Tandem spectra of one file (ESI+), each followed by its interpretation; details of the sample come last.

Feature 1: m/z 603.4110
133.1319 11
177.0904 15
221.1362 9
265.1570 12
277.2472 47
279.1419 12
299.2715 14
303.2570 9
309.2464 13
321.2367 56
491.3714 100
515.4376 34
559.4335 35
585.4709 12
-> Best ion formula, uncertain: C32H59O10+. This scan alone may not settle the call. Some main peaks are unassigned, so the spectrum may be mixed. tR 820 s.

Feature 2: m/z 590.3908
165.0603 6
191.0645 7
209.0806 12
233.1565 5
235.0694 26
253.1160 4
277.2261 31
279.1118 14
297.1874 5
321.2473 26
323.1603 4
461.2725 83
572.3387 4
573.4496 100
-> Ion formula C30H56NO10+; adduct and structure open. Likely class: Benzene and substituted derivatives. This scan alone may not settle the call. tR 935 s.
Assigned peaks: 461.2725 C23H41O9+ | 279.1118 C14H17NO5+• | 209.0806 C11H13O4+

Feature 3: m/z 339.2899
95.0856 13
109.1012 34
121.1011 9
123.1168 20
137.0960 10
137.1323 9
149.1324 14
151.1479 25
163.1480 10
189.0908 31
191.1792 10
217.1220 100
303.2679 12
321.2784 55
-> Ion formula C21H39O3+; adduct and structure open. tR 918 s.
Assigned peaks: 321.2784 C21H37O2+ (H2O lost) | 303.2679 C21H35O+ (2 H2O lost) | 191.1792 C14H23+ | 163.1480 C12H19+ | 151.1479 C11H19+ | 149.1324 C11H17+ | 137.1323 C10H17+ | 137.0960 C9H13O+ | 123.1168 C9H15+ | 121.1011 C9H13+ | 109.1012 C8H13+ | 95.0856 C7H11+

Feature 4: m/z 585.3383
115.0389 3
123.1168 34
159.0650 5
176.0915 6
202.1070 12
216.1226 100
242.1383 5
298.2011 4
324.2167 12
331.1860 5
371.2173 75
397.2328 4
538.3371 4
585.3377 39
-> Small ions: 123.1168 C9H15+. Formula candidates: C29H49N2O10+ 0.09. tR 854 s.

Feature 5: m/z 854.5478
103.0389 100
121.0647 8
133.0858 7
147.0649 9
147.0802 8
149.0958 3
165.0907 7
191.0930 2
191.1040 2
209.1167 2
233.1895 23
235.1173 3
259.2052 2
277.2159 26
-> Tentatively CCCCCCCCc1ccc(OCCOCCOCCOCCOCCOCCOCCOCCOCCOCCOCCOCCOCCOCC(=O)O)cc1 or a related isomer (C42H76O16, [M+NH4]+). tR 846 s.
Ranked candidates for C42H76O16 [M+NH4]+: 30% CCCCCCCCc1ccc(OCCOCCOCCOCCOCCOCCOCCOCCOCCOCCOCCOCCOCCOCC(=O)O)cc1 | 12% CC(C)(C)CC(C)(C)c1ccc(OCCOCCOCCOCCOCCOCCOCCOCCOCCOCCOCCOCCOCCOCC(=O)O)cc1 (in silico) | 58% none of these
Assigned peaks: 277.2159 C18H29O2+ | 233.1895 C16H25O+ | 165.0907 C10H13O2+ | 147.0802 C10H11O+ | 147.0649 C6H11O4+ | 133.0858 C6H13O3+ | 121.0647 C8H9O+ | 103.0389 C4H7O3+

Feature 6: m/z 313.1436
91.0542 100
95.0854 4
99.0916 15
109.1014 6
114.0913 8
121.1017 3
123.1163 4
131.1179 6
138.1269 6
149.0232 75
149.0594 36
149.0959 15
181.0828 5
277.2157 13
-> Tentatively Benzyl butyl phthalate, CCCCOC(=O)c1ccccc1C(=O)OCc1ccccc1 or a related isomer (C19H20O4, [M+H]+). Likely class: Benzene and substituted derivatives. tR 769 s.
Ranked candidates for C19H20O4 [M+H]+: 44% Benzyl butyl phthalate, CCCCOC(=O)c1ccccc1C(=O)OCc1ccccc1 | 56% none of these
Assigned peaks: 149.0959 C10H13O+ | 149.0594 C9H9O2+ | 149.0232 C8H5O3+ | 109.1014 C8H13+ | 91.0542 C7H7+

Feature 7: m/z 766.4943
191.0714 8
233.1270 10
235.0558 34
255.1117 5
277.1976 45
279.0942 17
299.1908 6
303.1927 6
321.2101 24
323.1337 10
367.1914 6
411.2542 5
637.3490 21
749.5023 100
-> Ion formula C38H72NO14+; adduct and structure open. This scan alone may not settle the call. tR 869 s.

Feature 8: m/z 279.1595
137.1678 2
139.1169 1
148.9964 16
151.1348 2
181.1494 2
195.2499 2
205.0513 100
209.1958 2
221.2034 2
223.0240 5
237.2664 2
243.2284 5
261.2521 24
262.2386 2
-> Ion formula C16H23O4+; adduct and structure open. This scan alone may not settle the call. Some main peaks are unassigned, so the spectrum may be mixed. tR 942 s.

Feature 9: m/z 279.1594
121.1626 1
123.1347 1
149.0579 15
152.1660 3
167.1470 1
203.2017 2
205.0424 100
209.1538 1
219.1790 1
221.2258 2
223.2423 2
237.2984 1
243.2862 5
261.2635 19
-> Ion formula C16H23O4+; adduct and structure open. This scan alone may not settle the call. Some main peaks are unassigned, so the spectrum may be mixed. tR 880 s.

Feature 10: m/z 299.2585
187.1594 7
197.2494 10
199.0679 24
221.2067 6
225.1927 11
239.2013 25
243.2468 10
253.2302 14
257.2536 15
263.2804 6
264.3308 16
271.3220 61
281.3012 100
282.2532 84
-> Best ion formula, uncertain: C18H35O3+. Some main peaks are unassigned, so the spectrum may be mixed. tR 915 s.

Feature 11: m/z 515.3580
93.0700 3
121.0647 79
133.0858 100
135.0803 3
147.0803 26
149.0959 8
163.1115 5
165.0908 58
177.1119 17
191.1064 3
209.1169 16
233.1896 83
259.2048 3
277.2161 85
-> Tentatively CC(C)(C)CC(C)(C)c1ccc(OCCOCCOCCOCCOCCOCCOCCO)cc1 or a related isomer (C28H50O8, [M+H]+). Likely class: Benzene and substituted derivatives. tR 839 s.
Ranked candidates for C28H50O8 [M+H]+: 49% CC(C)(C)CC(C)(C)c1ccc(OCCOCCOCCOCCOCCOCCOCCO)cc1 | 3% CCCCCCCCc1ccc(OCCOCCOCCOCCOCCOCCOCCO)cc1 | 48% none of these
Assigned peaks: 277.2161 C18H29O2+ | 233.1896 C16H25O+ | 209.1169 C12H17O3+ | 165.0908 C10H13O2+ | 163.1115 C11H15O+ | 149.0959 C10H13O+ | 147.0803 C10H11O+ | 121.0647 C8H9O+

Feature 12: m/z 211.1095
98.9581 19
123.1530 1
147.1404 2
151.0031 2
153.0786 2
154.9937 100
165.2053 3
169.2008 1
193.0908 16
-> Best ion formula, uncertain: C8H20O4P+. This scan alone may not settle the call. Some main peaks are unassigned, so the spectrum may be mixed. tR 810 s.

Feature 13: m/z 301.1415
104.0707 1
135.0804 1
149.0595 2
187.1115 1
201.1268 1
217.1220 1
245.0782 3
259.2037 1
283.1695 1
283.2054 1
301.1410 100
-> Likely formula C16H22O4 ([M+Na]+, ion C16H22NaO4+). tR 836 s.
Ranked candidates for C16H22O4 [M+Na]+: 23% Dibutyl phthalate, CCCCOC(=O)c1ccccc1C(=O)OCCCC | 4% Diisobutyl phthalate, CC(C)COC(=O)c1ccccc1C(=O)OCC(C)C | 73% none of these
Assigned peaks: 301.1410 C16H22NaO4+ precursor | 245.0782 C12H14NaO4+ (C4H8 lost) | 217.1220 C14H17O2+ (C2H5NaO2 lost) | 201.1268 C14H17O+ | 187.1115 C13H15O+ | 149.0595 C9H9O2+ | 135.0804 C9H11O+

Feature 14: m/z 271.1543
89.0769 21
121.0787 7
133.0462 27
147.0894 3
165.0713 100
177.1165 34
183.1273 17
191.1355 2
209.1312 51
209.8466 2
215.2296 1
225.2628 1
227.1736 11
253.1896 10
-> Ion formula C14H23O5+; adduct and structure open. This scan alone may not settle the call. Some main peaks are unassigned, so the spectrum may be mixed. tR 898 s.

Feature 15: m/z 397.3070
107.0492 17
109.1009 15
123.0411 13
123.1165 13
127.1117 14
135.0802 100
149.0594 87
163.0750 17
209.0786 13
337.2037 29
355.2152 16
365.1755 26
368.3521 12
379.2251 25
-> Small ions: 123.1165 C9H15+, 109.1009 C8H13+. Formula candidates: C25H42NaO2+ 0.09. tR 924 s.

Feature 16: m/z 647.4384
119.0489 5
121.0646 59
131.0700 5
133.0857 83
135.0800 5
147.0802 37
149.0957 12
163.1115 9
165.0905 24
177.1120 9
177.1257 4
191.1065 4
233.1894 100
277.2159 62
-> Tentatively Oxtoxynol-10, CC(C)(C)CC(C)(C)c1ccc(OCCOCCOCCOCCOCCOCCOCCOCCOCCOCCO)cc1 or a related isomer (C34H62O11, [M+H]+). tR 804 s.
Ranked candidates for C34H62O11 [M+H]+: 38% Oxtoxynol-10, CC(C)(C)CC(C)(C)c1ccc(OCCOCCOCCOCCOCCOCCOCCOCCOCCOCCO)cc1 | 10% CCCCCCCCc1ccc(OCCOCCOCCOCCOCCOCCOCCOCCOCCOCCO)cc1 | 4% CC(C)(C)CC(C)(C)c1ccccc1OCCOCCOCCOCCOCCOCCOCCOCCOCCOCCO | 48% none of these
Assigned peaks: 277.2159 C18H29O2+ | 233.1894 C16H25O+ | 177.1120 C8H17O4+ | 165.0905 C10H13O2+ | 163.1115 C11H15O+ | 149.0957 C10H13O+ | 147.0802 C10H11O+ | 135.0800 C9H11O+ | 133.0857 C6H13O3+ | 131.0700 C6H11O3+ | 121.0646 C8H9O+ | 119.0489 C8H7O+

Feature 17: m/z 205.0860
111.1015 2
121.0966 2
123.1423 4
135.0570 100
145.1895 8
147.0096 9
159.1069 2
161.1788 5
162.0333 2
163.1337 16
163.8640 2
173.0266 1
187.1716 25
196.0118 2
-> Ion formula C12H13O3+; adduct and structure open. This scan alone may not settle the call. Some main peaks are unassigned, so the spectrum may be mixed. tR 940 s.

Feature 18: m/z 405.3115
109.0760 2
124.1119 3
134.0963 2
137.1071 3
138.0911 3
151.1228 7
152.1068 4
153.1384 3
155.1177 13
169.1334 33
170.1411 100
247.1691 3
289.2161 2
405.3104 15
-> Formula candidates: C24H41N2O3+ 0.87. Top candidate: [M+H]+ of C24H40N2O3. Under C24H41N2O3+: fragments: 169.1334 C9H17N2O+, 155.1177 C8H15N2O+, 151.1228 C9H15N2+. tR 827 s.

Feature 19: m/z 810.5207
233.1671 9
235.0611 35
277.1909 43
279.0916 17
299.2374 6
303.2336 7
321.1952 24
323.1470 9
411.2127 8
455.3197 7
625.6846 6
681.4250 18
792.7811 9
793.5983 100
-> Ion formula C40H76NO15+; adduct and structure open. This scan alone may not settle the call. tR 858 s.

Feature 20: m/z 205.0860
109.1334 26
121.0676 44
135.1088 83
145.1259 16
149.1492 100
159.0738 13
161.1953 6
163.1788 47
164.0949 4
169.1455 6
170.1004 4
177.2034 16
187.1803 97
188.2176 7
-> Best ion formula, uncertain: C12H13O3+. This scan alone may not settle the call. Some main peaks are unassigned, so the spectrum may be mixed. tR 776 s.

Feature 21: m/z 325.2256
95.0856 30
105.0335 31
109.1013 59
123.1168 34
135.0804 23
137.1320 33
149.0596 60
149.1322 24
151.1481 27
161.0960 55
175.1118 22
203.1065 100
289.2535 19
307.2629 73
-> Small ions: 151.1481 C11H19+, 149.1322 C11H17+, 137.1320 C10H17+, 123.1168 C9H15+, 109.1013 C8H13+, 95.0856 C7H11+. tR 817 s.

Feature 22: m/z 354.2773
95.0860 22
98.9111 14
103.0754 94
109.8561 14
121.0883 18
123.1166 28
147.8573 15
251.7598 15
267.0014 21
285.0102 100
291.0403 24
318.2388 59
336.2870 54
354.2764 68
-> Small ions: 123.1166 C9H15+, 95.0860 C7H11+. tR 815 s.

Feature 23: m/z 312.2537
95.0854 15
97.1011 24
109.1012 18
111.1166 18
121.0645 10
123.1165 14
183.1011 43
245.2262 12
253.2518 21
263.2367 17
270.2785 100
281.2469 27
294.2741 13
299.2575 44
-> Best ion formula, uncertain: C18H34NO3+. This scan alone may not settle the call. tR 919 s.

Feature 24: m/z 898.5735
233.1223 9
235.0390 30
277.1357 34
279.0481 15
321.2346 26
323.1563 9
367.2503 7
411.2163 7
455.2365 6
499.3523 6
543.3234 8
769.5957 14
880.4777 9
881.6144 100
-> Ion formula C44H84NO17+; adduct and structure open. This scan alone may not settle the call. Some main peaks are unassigned, so the spectrum may be mixed. tR 839 s.

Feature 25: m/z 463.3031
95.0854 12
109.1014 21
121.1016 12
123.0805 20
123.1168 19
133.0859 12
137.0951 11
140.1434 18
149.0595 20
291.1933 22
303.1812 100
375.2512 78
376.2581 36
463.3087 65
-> Small ions: 140.1434 C9H18N+, 123.1168 C9H15+, 121.1016 C9H13+, 109.1014 C8H13+, 95.0854 C7H11+. tR 946 s.

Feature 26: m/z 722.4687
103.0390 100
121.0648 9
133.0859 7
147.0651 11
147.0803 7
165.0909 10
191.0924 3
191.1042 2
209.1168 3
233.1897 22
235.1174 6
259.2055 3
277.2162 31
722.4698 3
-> Tentatively CCCCCCCCc1ccc(OCCOCCOCCOCCOCCOCCOCCOCCOCCOCCOCC(=O)O)cc1 or a related isomer (C36H64O13, [M+NH4]+). tR 883 s.
Ranked candidates for C36H64O13 [M+NH4]+: 30% CC(C)(C)CC(C)(C)c1ccc(OCCOCCOCCOCCOCCOCCOCCOCCOCCOCCOCC(=O)O)cc1 | 14% CCCCCCCCc1ccc(OCCOCCOCCOCCOCCOCCOCCOCCOCCOCCOCC(=O)O)cc1 | 56% none of these
Assigned peaks: 722.4698 C36H68NO13+ precursor | 277.2162 C18H29O2+ | 235.1174 C10H19O6+ | 233.1897 C16H25O+ | 165.0909 C10H13O2+ | 147.0803 C10H11O+ | 147.0651 C6H11O4+ | 133.0859 C6H13O3+ | 121.0648 C8H9O+ | 103.0390 C4H7O3+

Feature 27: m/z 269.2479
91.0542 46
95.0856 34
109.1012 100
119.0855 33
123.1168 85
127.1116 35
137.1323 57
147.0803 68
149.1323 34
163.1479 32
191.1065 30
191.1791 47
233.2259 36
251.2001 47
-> Likely formula C17H32O2 ([M+H]+, ion C17H33O2+). tR 791 s.
Assigned peaks: 233.2259 C17H29+ (2 H2O lost) | 191.1791 C14H23+ (C3H10O2 lost) | 137.1323 C10H17+ | 127.1116 C8H15O+ | 123.1168 C9H15+ | 119.0855 C9H11+ | 109.1012 C8H13+ | 95.0856 C7H11+ | 91.0542 C7H7+

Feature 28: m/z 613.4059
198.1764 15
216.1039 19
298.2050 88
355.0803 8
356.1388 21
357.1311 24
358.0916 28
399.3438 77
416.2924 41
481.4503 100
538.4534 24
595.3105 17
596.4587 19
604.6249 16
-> Best ion formula, uncertain: C32H57N2O9+. This scan alone may not settle the call. tR 903 s.

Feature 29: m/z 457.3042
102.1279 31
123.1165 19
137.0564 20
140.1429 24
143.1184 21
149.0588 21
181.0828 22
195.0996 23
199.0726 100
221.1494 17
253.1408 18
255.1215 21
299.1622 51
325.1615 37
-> Small ions: 143.1184 C7H15N2O+, 140.1429 C9H18N+, 123.1165 C9H15+, 102.1279 C6H16N+. tR 870 s.

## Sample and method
Sample origin: Homo sapiens
Instrument: LTQ Orbitrap Velos
Sample: time: 48 h; method: lipidomics LC-MS/MS, HSST3 column, positive mode; material: primary lung fibroblasts; treatment: icMERS-CoV infection
Project: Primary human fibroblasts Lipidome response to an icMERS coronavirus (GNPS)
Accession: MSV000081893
